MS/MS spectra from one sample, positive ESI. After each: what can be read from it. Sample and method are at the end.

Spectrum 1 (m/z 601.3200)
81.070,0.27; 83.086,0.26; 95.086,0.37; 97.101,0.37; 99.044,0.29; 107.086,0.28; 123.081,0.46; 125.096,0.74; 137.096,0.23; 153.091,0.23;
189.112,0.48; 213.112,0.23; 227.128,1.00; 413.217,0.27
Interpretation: Likely formula C30H48O12 ([M+H]+, ion C30H49O12+). This scan alone may not settle the call. Confidence 0.81. Elutes at 288 s.
Peaks:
81.070 = C6H9+
83.086 = C6H11+
95.086 = C7H11+
97.101 = C7H13+
99.044 = C5H7O2+
107.086 = C8H11+
137.096 = C9H13O+
153.091 = C9H13O2+
189.112 = C9H17O4+
213.112 = C11H17O4+
227.128 = C12H19O4+
413.217 = C21H33O8+

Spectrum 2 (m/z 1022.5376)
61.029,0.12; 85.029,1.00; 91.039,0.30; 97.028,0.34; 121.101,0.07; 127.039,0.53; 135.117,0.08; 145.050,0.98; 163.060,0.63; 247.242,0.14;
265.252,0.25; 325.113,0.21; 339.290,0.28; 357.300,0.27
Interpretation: Fragments with one fitting formula: 135.117 C10H15+, 91.039 C3H7O3+, 85.029 C4H5O2+, 61.029 C2H5O2+. Elutes at 297 s.

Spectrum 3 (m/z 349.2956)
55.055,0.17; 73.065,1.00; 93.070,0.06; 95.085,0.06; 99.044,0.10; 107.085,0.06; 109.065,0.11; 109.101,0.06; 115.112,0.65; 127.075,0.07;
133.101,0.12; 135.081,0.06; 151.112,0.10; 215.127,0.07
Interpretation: Tentative formulas, best first: C19H41O5+ (96% of fragment height). The first would be C19H40O5 as [M+H]+. If C19H41O5+: main product ions: 151.112 C10H15O+, 135.081 C9H11O+, 127.075 C7H11O2+, 115.112 C7H15O+, 109.101 C8H13+, 109.065 C7H9O+, 107.085 C8H11+, 99.044 C5H7O2+, 95.085 C7H11+, 93.070 C7H9+, 73.065 C4H9O+, 55.055 C4H7+. Elutes at 280 s.

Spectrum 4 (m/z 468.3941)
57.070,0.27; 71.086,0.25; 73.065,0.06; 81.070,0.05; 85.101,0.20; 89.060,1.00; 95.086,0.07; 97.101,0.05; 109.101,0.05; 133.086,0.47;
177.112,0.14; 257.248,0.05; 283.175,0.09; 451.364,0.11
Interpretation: Fragments with one fitting formula: 97.101 C7H13+, 95.086 C7H11+, 89.060 C4H9O2+, 85.101 C6H13+, 81.070 C6H9+, 73.065 C4H9O+, 71.086 C5H11+, 57.070 C4H9+. Elutes at 329 s.

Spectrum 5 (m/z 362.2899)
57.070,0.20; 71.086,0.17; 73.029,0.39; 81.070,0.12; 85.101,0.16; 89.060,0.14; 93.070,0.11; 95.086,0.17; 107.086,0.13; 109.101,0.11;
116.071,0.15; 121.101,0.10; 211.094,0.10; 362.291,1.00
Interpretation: Ion formula probably C19H40NO5+. Confidence 0.70. Elutes at 285 s.
Peaks:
57.070 = C4H9+
71.086 = C5H11+
73.029 = C3H5O2+
81.070 = C6H9+
85.101 = C6H13+
93.070 = C7H9+
95.086 = C7H11+
107.086 = C8H11+
109.101 = C8H13+
362.291 = C19H40NO5+ precursor

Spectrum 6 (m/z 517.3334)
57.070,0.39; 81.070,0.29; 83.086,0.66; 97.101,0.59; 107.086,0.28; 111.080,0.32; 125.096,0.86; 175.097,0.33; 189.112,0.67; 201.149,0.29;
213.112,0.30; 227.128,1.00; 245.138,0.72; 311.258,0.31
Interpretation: Ion formula probably C27H49O9+. Elutes at 315 s.
Peaks:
57.070 = C4H9+
81.070 = C6H9+
83.086 = C6H11+
97.101 = C7H13+
107.086 = C8H11+
111.080 = C7H11O+
175.097 = C8H15O4+
189.112 = C9H17O4+
201.149 = C11H21O3+
213.112 = C11H17O4+
227.128 = C12H19O4+
245.138 = C12H21O5+
311.258 = C19H35O3+

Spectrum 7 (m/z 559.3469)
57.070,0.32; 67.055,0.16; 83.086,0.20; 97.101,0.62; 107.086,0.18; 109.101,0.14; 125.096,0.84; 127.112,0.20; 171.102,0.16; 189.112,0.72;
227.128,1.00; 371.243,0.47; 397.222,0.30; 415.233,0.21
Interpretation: Ion formula probably C29H51O10+. Elutes at 320 s.
Peaks:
57.070 = C4H9+
67.055 = C5H7+
83.086 = C6H11+
97.101 = C7H13+
107.086 = C8H11+
109.101 = C8H13+
127.112 = C8H15O+
171.102 = C9H15O3+
189.112 = C9H17O4+
227.128 = C12H19O4+
371.243 = C20H35O6+
397.222 = C21H33O7+
415.233 = C21H35O8+

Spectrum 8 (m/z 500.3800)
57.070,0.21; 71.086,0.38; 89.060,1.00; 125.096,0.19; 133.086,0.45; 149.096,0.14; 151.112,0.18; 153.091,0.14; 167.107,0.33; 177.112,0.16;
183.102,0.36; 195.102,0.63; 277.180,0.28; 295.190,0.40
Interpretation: Likely formula C24H50O9 ([M+NH4]+, ion C24H54NO9+). Confidence 0.71. Elutes at 288 s.
Ranked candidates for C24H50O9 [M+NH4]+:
CCCCCCCCOCCOCCOCCOCCOCCOCCOCCOCCO, p=36%
other, p=64%
Peaks:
57.070 = C4H9+
71.086 = C5H11+
89.060 = C4H9O2+
149.096 = C10H13O+
151.112 = C10H15O+
153.091 = C9H13O2+
167.107 = C10H15O2+
177.112 = C8H17O4+
183.102 = C10H15O3+
195.102 = C11H15O3+

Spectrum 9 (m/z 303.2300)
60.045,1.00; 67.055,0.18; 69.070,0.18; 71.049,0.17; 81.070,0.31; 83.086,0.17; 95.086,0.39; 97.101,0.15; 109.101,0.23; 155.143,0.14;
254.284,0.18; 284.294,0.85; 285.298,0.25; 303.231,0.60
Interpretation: Ion formula probably C20H31O2+. Elutes at 307 s.

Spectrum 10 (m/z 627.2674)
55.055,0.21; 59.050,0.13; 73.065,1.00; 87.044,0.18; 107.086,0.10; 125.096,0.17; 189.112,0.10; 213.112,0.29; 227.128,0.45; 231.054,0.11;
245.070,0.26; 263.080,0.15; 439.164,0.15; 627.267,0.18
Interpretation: Ion formula probably C36H39N2O8+. This scan alone may not settle the call. Confidence 0.78. Elutes at 284 s.
Ranked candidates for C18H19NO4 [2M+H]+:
Coumarin 314, CCOC(=O)c1cc2cc3c4c(c2oc1=O)CCCN4CCC3, p=30%
other, p=70%
Peaks:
55.055 = C4H7+
59.050 = C3H7O+
73.065 = C4H9O+
87.044 = C4H7O2+
107.086 = C8H11+
189.112 = C9H17O4+
213.112 = C11H17O4+
227.128 = C12H19O4+
245.070 = C16H9N2O+
263.080 = C16H11N2O2+
439.164 = C27H23N2O4+
627.267 = C36H39N2O8+ precursor

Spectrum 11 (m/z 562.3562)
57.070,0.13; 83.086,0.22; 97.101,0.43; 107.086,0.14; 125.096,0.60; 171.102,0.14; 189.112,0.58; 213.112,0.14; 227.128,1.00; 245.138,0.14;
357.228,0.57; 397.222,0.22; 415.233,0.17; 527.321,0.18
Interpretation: Ion formula probably C28H52NO10+. Elutes at 314 s.
Peaks:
57.070 = C4H9+
83.086 = C6H11+
97.101 = C7H13+
107.086 = C8H11+
171.102 = C9H15O3+
189.112 = C9H17O4+
213.112 = C11H17O4+
227.128 = C12H19O4+
245.138 = C12H21O5+
357.228 = C19H33O6+
415.233 = C21H35O8+
527.321 = C28H47O9+ (loss of H2O + NH3)

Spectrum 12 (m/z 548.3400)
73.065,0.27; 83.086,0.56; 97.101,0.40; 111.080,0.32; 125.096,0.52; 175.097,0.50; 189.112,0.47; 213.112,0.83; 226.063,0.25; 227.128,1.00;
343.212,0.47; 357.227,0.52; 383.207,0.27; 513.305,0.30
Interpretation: [M+NH4]+ of C27H46O10; a weak lead is CCCCCCCC(=O)OCC(COC(=O)CCC(=O)OC(C)CC(=O)O)OC(=O)CCCCCCC or something close to it. Confidence 0.51. Elutes at 310 s.
Peaks:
73.065 = C4H9O+
83.086 = C6H11+
97.101 = C7H13+
111.080 = C7H11O+
175.097 = C8H15O4+
189.112 = C9H17O4+
213.112 = C11H17O4+
226.063 = C14H10O3+•
227.128 = C12H19O4+
343.212 = C18H31O6+
357.227 = C19H33O6+
513.305 = C27H45O9+ (loss of H2O + NH3)

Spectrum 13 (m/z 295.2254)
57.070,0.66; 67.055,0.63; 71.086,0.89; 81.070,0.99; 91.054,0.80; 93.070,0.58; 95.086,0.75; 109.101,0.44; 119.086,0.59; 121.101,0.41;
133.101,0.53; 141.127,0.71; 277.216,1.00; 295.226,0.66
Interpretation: Likely formula C18H30O3 ([M+H]+, ion C18H31O3+). Likely class: Fatty Acyls. Confidence 0.95. Elutes at 298 s.
Peaks:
57.070 = C4H9+
67.055 = C5H7+
71.086 = C5H11+
81.070 = C6H9+
91.054 = C7H7+
93.070 = C7H9+
95.086 = C7H11+
109.101 = C8H13+
119.086 = C9H11+
141.127 = C9H17O+
277.216 = C18H29O2+ (loss of H2O)
295.226 = C18H31O3+ precursor

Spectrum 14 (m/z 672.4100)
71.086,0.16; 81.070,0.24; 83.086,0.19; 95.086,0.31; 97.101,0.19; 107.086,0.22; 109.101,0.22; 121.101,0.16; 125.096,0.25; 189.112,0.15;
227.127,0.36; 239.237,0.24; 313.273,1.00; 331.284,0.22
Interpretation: Fragments with one fitting formula: 109.101 C8H13+, 107.086 C8H11+, 97.101 C7H13+, 95.086 C7H11+, 83.086 C6H11+, 81.070 C6H9+, 71.086 C5H11+. Tentative formulas, best first: C38H58NO9+ (100% of fragment height). Elutes at 306 s.

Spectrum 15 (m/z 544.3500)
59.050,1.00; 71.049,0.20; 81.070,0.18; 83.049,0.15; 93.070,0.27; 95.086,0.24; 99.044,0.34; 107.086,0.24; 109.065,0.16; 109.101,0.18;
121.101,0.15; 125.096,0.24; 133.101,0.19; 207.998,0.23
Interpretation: Likely formula C28H46O9 ([M+NH4]+, ion C28H50NO9+). This scan alone may not settle the call. Confidence 0.75. Elutes at 296 s.
Peaks:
59.050 = C3H7O+
71.049 = C4H7O+
81.070 = C6H9+
83.049 = C5H7O+
93.070 = C7H9+
95.086 = C7H11+
99.044 = C5H7O2+
107.086 = C8H11+
109.065 = C7H9O+
109.101 = C8H13+

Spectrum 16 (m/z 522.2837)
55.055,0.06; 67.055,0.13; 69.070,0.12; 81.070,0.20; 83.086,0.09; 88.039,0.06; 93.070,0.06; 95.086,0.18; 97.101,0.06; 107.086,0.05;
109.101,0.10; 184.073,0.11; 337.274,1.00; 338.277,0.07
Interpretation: Probably LPS 18:2, C24H44NO9P, as [M+H]+. Confidence 0.85. Elutes at 296 s.
Peaks:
55.055 = C4H7+
67.055 = C5H7+
69.070 = C5H9+
81.070 = C6H9+
83.086 = C6H11+
88.039 = C3H6NO2+
93.070 = C7H9+
95.086 = C7H11+
97.101 = C7H13+
107.086 = C8H11+
109.101 = C8H13+
184.073 = C5H15NO4P+
337.274 = C21H37O3+

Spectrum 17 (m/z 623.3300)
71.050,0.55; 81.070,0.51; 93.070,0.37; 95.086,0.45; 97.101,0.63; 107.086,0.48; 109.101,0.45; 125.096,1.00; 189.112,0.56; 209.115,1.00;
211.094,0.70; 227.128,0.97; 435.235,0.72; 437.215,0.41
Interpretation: Fragments with one fitting formula: 109.101 C8H13+, 107.086 C8H11+, 97.101 C7H13+, 95.086 C7H11+, 93.070 C7H9+, 81.070 C6H9+, 71.050 C4H7O+. Elutes at 303 s.

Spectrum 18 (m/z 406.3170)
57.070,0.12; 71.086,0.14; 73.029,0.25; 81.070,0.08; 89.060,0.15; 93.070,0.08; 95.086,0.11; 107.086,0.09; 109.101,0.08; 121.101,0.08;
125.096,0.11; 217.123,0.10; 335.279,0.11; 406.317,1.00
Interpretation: Tentative formulas, best first: C21H44NO6+ (100% of fragment height). If C21H44NO6+: fragments: 335.279 C18H39O5+, 217.123 C14H17O2+, 109.101 C8H13+, 107.086 C8H11+, 95.086 C7H11+, 93.070 C7H9+, 81.070 C6H9+, 73.029 C3H5O2+, 71.086 C5H11+, 57.070 C4H9+. Elutes at 289 s.

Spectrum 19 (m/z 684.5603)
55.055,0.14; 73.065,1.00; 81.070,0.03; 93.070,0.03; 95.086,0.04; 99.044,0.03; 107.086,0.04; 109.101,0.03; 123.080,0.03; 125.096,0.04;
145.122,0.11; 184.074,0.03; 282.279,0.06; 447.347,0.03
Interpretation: Fragments with one fitting formula: 73.065 C4H9O+, 55.055 C4H7+. Elutes at 306 s.

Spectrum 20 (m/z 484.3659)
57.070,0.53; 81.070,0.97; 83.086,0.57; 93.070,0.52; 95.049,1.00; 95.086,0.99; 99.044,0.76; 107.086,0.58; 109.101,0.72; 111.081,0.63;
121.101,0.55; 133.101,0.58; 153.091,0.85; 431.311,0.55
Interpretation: Fragments with one fitting formula: 109.101 C8H13+, 107.086 C8H11+, 95.086 C7H11+, 93.070 C7H9+, 83.086 C6H11+, 81.070 C6H9+, 57.070 C4H9+. Tentative formulas, best first: C27H50NO6+ (95% of fragment height). Elutes at 328 s.

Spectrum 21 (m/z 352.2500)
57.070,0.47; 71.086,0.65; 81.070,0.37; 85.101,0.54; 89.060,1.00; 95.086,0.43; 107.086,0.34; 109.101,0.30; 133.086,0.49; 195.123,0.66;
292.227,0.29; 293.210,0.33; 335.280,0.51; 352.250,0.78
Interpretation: Ion formula probably C20H34NO4+. Confidence 0.63. Elutes at 307 s.
Peaks:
57.070 = C4H9+
71.086 = C5H11+
81.070 = C6H9+
85.101 = C6H13+
95.086 = C7H11+
107.086 = C8H11+
109.101 = C8H13+
292.227 = C18H30NO2+ (loss of C2H4O2)
293.210 = C18H29O3+ (loss of C2H5NO)
352.250 = C20H34NO4+ precursor

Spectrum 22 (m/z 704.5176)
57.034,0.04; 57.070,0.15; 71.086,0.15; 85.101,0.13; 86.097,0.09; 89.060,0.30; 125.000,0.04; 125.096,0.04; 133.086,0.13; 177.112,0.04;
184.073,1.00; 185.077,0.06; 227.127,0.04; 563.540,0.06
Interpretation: Fragments with one fitting formula: 89.060 C4H9O2+, 86.097 C5H12N+, 85.101 C6H13+, 71.086 C5H11+, 57.070 C4H9+. Elutes at 310 s.

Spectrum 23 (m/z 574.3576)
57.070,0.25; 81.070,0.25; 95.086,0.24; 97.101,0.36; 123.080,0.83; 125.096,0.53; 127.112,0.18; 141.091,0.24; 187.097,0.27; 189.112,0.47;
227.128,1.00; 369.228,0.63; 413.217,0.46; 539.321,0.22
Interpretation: Ion formula probably C29H52NO10+. Elutes at 318 s.
Peaks:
57.070 = C4H9+
81.070 = C6H9+
95.086 = C7H11+
97.101 = C7H13+
127.112 = C8H15O+
141.091 = C8H13O2+
187.097 = C9H15O4+
189.112 = C9H17O4+
227.128 = C12H19O4+
369.228 = C20H33O6+
413.217 = C21H33O8+
539.321 = C29H47O9+ (loss of H2O + NH3)

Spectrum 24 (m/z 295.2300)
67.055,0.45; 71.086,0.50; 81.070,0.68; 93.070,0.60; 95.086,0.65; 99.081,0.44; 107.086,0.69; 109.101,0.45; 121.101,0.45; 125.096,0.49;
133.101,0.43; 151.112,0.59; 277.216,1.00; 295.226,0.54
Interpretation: Fragments with one fitting formula: 95.086 C7H11+, 93.070 C7H9+, 81.070 C6H9+, 71.086 C5H11+, 67.055 C5H7+. Elutes at 287 s.

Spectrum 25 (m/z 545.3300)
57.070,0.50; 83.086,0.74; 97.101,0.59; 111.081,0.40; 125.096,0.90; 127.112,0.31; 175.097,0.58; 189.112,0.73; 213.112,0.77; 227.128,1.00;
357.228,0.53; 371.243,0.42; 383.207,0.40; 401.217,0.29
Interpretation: Ion formula probably C28H49O10+. Elutes at 315 s.
Peaks:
57.070 = C4H9+
83.086 = C6H11+
97.101 = C7H13+
111.081 = C7H11O+
127.112 = C8H15O+
175.097 = C8H15O4+
189.112 = C9H17O4+
213.112 = C11H17O4+
227.128 = C12H19O4+
357.228 = C19H33O6+
371.243 = C20H35O6+
383.207 = C20H31O7+
401.217 = C20H33O8+

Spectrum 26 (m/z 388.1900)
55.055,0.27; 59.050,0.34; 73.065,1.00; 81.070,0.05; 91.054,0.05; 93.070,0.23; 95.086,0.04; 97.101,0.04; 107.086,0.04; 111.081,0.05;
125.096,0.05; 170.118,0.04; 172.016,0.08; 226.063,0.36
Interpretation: Tentative formulas, best first: C25H26NO3+ (98% of fragment height). If C25H26NO3+: peaks explained: 170.118 C9H16NO2+, 111.081 C7H11O+, 107.086 C8H11+, 97.101 C7H13+, 93.070 C7H9+, 91.054 C7H7+, 81.070 C6H9+, 73.065 C4H9O+, 59.050 C3H7O+, 55.055 C4H7+. Elutes at 285 s.

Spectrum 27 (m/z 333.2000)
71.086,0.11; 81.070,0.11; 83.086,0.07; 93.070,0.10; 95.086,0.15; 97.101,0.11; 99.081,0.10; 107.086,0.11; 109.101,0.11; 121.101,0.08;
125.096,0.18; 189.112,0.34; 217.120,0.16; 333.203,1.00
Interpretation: Fragments with one fitting formula: 109.101 C8H13+, 107.086 C8H11+, 97.101 C7H13+, 95.086 C7H11+, 93.070 C7H9+, 83.086 C6H11+, 81.070 C6H9+, 71.086 C5H11+. Elutes at 280 s.

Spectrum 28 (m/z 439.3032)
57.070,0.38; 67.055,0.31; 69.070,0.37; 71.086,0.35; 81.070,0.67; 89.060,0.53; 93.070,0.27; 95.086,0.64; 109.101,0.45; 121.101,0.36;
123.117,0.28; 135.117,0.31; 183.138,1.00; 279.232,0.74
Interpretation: Tentative formulas, best first: C25H43O6+ (100% of fragment height); C23H44NaO6+ (100% of fragment height). If C25H43O6+: main product ions: 279.232 C18H31O2+, 183.138 C11H19O2+, 135.117 C10H15+, 123.117 C9H15+, 109.101 C8H13+, 95.086 C7H11+, 93.070 C7H9+, 81.070 C6H9+, 71.086 C5H11+, 69.070 C5H9+, 67.055 C5H7+, 57.070 C4H9+. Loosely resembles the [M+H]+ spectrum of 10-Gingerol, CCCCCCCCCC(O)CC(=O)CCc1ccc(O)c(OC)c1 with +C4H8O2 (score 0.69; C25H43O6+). Elutes at 326 s.

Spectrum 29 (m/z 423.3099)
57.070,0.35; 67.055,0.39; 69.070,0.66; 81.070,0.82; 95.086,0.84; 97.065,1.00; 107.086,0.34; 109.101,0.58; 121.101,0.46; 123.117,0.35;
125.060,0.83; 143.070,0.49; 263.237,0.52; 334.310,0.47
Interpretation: Likely formula C25H42O5 ([M+H]+, ion C25H43O5+). Confidence 0.80. Elutes at 322 s.
Peaks:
57.070 = C4H9+
67.055 = C5H7+
69.070 = C5H9+
81.070 = C6H9+
95.086 = C7H11+
97.065 = C6H9O+
107.086 = C8H11+
109.101 = C8H13+
123.117 = C9H15+
125.060 = C7H9O2+
143.070 = C7H11O3+
263.237 = C18H31O+

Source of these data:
Species: Homo sapiens
Instrument: Q Exactive
Study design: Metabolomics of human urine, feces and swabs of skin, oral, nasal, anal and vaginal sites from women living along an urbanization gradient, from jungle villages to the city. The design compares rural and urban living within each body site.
Clinical group: healthy
Material: vagina
Method: C18 positive ESI, Q Exactive
Extract: ethanol-water (9:1)
Project: Amerindians UrbanizationGradient
